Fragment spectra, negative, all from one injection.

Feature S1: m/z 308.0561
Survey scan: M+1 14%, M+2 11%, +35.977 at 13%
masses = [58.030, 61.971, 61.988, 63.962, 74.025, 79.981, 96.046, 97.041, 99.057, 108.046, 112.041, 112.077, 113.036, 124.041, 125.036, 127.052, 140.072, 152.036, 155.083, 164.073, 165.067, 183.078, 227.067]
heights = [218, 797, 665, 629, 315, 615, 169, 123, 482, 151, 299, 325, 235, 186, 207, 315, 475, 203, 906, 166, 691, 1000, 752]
Tentative formulas, best first: C9H14N3O7S- 0.67. If C9H14N3O7S-: fragments: 227.067 C9H11N2O5-, 183.078 C8H11N2O3-, 165.067 C8H9N2O2-, 164.073 C9H10NO2-, 155.083 C7H11N2O2-, 152.036 C7H6NO3-, 140.072 C7H10NO2-, 127.052 C5H7N2O2-, 125.036 C5H5N2O2-, 124.041 C6H6NO2-, 113.036 C4H5N2O2-, 112.077 C6H10NO-, 112.041 C5H6NO2-, 108.046 C6H6NO-, 99.057 C4H7N2O-, 97.041 C4H5N2O-, 96.046 C5H6NO-, 74.025 C2H4NO2-, 58.030 C2H4NO-. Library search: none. Elutes at 5.1 min. Collision energy 77.

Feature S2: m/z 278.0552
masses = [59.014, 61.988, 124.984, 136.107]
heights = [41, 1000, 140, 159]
Tentative formulas, best first: C6H16NO9S- 0.20. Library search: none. Elutes at 5.3 min. Collision energy 77.

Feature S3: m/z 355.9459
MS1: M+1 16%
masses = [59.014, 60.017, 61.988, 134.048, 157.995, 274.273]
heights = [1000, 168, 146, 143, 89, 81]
By mass alone: 134.048 C5H4N5-, 59.014 C2H3O2-. No confident formula. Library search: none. Elutes at 6.0 min. Collision energy 77.

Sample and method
Organism: Mus musculus
Acquired on: Thermo orbitrap exploris 240
Preparation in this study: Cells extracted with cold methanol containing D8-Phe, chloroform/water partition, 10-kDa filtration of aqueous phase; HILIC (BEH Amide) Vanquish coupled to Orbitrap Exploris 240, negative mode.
Time: 2 h
Genotype: MBC knockout
Treatment: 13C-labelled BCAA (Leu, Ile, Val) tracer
Material: differentiated brown adipocytes
Run details: Cell
Study: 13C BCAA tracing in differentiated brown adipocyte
